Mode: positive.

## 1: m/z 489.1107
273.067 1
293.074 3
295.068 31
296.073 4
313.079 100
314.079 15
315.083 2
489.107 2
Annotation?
Ion formula probably C20H20F3N2O9+. Likely class: Organooxygen compounds. (p = 0.53). Eluted at 4.0 min.
Structure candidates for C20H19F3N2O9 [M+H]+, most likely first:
Cc1c(Nc2ncc(O)cc2C(=O)OC2OC(C(=O)O)C(O)C(O)C2O)cccc1C(F)(F)F (0.14)
not listed (0.86)

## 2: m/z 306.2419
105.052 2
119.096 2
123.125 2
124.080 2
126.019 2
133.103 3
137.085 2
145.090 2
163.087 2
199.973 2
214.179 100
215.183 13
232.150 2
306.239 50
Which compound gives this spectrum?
Ranked ion formulas (unconfirmed): C19H32NO2+ (39% of fragment height). The first would be C19H31NO2 as [M+H]+. Eluted at 4.0 min.

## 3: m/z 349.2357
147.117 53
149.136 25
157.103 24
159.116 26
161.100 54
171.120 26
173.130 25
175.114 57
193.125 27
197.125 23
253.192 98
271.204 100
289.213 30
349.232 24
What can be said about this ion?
The ion is C21H33O4+. Possibly formed in the source. Much of the strong signal is not assigned to this ion. Eluted at 3.7 min.

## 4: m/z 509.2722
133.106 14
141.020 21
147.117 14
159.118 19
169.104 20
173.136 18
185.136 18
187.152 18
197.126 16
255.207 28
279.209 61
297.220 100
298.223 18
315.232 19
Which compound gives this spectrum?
The ion is C27H41O9+. Much of the strong signal is not assigned to this ion. Eluted at 3.7 min.

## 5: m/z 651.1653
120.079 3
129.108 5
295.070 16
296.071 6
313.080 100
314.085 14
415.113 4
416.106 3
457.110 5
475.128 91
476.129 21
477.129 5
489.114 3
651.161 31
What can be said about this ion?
Ranked ion formulas (unconfirmed): C28H31N2O16+ (88% of fragment height). Eluted at 4.0 min.

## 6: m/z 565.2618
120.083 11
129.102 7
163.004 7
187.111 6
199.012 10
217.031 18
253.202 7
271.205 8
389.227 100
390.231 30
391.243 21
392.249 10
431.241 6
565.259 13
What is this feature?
Ion formula probably C27H42NaO11+. (p = 0.55). Eluted at 3.7 min.
Peak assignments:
187.111 C13H15O+
217.031 C6H10NaO7+
389.227 C21H34NaO5+
391.243 C21H36NaO5+
565.259 precursor

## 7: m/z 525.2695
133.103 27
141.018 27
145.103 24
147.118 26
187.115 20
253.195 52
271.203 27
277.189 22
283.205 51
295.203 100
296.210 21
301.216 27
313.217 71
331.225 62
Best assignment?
Ion C27H41O10+, likely [M+H]+ of C27H40O10; structure open. Eluted at 3.8 min.

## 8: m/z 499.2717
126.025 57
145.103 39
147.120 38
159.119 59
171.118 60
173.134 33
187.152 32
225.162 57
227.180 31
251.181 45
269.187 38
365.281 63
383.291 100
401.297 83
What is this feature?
The ion is C26H43O7S+. Likely class: Steroids and steroid derivatives. This scan alone may not settle the call. (p = 0.92). Eluted at 4.1 min.
Peak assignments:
147.120 C8H19S+
159.119 C9H19S+
171.118 C13H15+
173.134 C13H17+
187.152 C11H23S+
227.180 C17H23+
251.181 C19H23+

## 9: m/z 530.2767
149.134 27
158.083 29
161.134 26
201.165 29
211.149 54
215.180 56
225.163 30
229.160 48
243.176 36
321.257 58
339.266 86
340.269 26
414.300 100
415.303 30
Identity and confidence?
Likely glycodeoxycholic acid 3-sulfate, CC(CCC(=O)NCC(=O)O)C1CCC2C3CCC4CC(OS(=O)(=O)O)CCC4(C)C3CC(O)C12C or a close isomer (C26H43NO8S, [M+H]+). Likely class: Steroids and steroid derivatives. (p = 0.77). Eluted at 4.4 min.
Structure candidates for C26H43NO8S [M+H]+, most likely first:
glycodeoxycholic acid 3-sulfate, CC(CCC(=O)NCC(=O)O)C1CCC2C3CCC4CC(OS(=O)(=O)O)CCC4(C)C3CC(O)C12C (0.16)
CC(CCC(=O)NCC(=O)O)C1CCC2C3C(O)CC4CC(OS(=O)(=O)O)CCC4(C)C3CCC12C (0.06)
not listed (0.78)
Peak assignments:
161.134 C12H17+
201.165 C15H21+
211.149 C16H19+
215.180 C16H23+
225.163 C17H21+
229.160 C16H21O+
321.257 C24H33+
339.266 C24H35O+

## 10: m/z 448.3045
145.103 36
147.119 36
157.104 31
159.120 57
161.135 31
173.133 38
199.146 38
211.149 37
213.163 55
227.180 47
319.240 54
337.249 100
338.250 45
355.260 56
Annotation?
The ion is C26H42NO5+. This scan alone may not settle the call. Eluted at 4.3 min.

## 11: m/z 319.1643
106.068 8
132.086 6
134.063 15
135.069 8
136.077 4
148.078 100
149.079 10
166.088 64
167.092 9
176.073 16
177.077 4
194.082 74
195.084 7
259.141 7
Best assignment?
Ion formula probably C17H23N2O4+. The call may need more than this one scan. Eluted at 3.7 min.

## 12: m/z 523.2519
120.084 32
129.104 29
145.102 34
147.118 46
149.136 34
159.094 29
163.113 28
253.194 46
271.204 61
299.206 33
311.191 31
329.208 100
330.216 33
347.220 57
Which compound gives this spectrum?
Precursor loses C6H8O6 to 347.220. Small ions: 147.118 C11H15+, 145.102 C11H13+, 129.104 C6H13N2O+. Eluted at 3.9 min.

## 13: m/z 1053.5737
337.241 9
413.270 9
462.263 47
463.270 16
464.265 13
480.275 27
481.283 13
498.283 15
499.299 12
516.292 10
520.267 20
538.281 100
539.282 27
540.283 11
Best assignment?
The ion is C52H90N2NaO14S2+. Much of the strong signal is not assigned to this ion. Eluted at 4.3 min.

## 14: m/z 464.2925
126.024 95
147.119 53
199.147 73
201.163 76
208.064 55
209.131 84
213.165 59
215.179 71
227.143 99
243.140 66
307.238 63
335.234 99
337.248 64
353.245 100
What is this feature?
Unassigned. Eluted at 4.3 min.

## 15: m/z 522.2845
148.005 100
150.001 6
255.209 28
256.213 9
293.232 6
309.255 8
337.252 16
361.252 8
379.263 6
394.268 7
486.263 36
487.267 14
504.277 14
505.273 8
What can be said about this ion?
Likely Taurodeoxycholic acid, CC(CCC(=O)NCCS(=O)(=O)O)C1CCC2C3CCC4CC(O)CCC4(C)C3CC(O)C12C or a close isomer (C26H45NO6S, [M+Na]+). Likely class: Steroids and steroid derivatives. (p = 0.83). Eluted at 4.4 min.
Structure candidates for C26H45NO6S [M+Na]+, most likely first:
Taurochenodeoxycholic acid, CC(CCC(=O)NCCS(=O)(=O)O)C1CCC2C3C(O)CC4CC(O)CCC4(C)C3CCC12C (0.25)
Taurodeoxycholic acid, CC(CCC(=O)NCCS(=O)(=O)O)C1CCC2C3CCC4CC(O)CCC4(C)C3CC(O)C12C (0.09)
CC(CCC(=O)NCCS(=O)(=O)O)C1(O)CCC2C3C(O)CC4CCCCC4(C)C3CCC21C (in silico) (0.03)
not listed (0.63)
Peak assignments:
148.005 C2H7NNaO3S+
504.277 C26H43NNaO5S+ (H2O lost)

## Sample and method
Source given for the study: animalia
Mass spectrometer: maXis
Preparation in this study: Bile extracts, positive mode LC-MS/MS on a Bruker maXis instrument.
Method: positive mode LC-MS/MS, maXis
Material: bile
Data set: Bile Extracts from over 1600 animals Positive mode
Keywords: Bile Acids, Animals, Bile Salts
